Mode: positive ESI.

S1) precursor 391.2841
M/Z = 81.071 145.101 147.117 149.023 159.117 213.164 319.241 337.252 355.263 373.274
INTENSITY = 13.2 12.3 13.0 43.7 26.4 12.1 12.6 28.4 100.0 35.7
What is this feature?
Precursor loses H2O to 373.274, 2 H2O to 355.263, 3 H2O to 337.252. Likely 12-Ketolithocholic acid, CC(CCC(=O)O)C1CCC2C3CCC4CC(O)CCC4(C)C3CC(=O)C12C or a close isomer (C24H38O4, [M+H]+). Likely class: Steroids and steroid derivatives. It comes off at 5.4 min.
Candidates for C24H38O4 [M+H]+, with the chance of each: 12-Ketolithocholic acid, CC(CCC(=O)O)C1CCC2C3CCC4CC(O)CCC4(C)C3CC(=O)C12C: 0.28 | 3beta-Hydroxy-11-oxo-5beta-cholan-24-oic Acid, CC(CCC(=O)O)C1CCC2C3CCC4CC(O)CCC4(C)C3C(=O)CC12C: 0.12 | 3alpha,7beta-Dihydroxy-5beta-chol-22-en-24-oic Acid, CC(C=CC(=O)O)C1CCC2C3C(O)CC4CC(O)CCC4(C)C3CCC12C: 0.06 | 7beta-Hydroxy-12-oxo-5beta-cholan-24-oic Acid, CC(CCC(=O)O)C1CCC2C3C(O)CC4CCCCC4(C)C3CC(=O)C12C: 0.05 | none of these: 0.49

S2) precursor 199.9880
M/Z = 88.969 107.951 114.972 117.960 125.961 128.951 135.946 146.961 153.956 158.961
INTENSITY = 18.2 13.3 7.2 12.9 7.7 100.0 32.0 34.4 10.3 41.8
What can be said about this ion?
Likely inorganic or metal-containing ion. It comes off at 5.6 min.

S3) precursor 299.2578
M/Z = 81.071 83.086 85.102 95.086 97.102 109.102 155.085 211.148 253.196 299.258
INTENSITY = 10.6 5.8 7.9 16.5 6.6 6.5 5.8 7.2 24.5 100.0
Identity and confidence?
Best ion formula, uncertain: C18H35O3+. It comes off at 5.7 min.
Candidates for C18H34O3 [M+H]+, with the chance of each: FA 18:1+1O, CCCCCCCCC1OC1CCCCCCCC(=O)O: 0.11 | none of these: 0.89

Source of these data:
Source: Mus musculus
Instrument: Q Exactive
Study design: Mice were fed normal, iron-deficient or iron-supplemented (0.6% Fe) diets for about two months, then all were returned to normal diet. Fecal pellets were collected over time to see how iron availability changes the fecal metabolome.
Extract: methanol-water (4:1)
Material: feces
Health: healthy
Time: day 68
Method: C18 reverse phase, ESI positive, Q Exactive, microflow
Treatment: iron-deficient diet
Data set: 09182020 Mouse diet study microflow
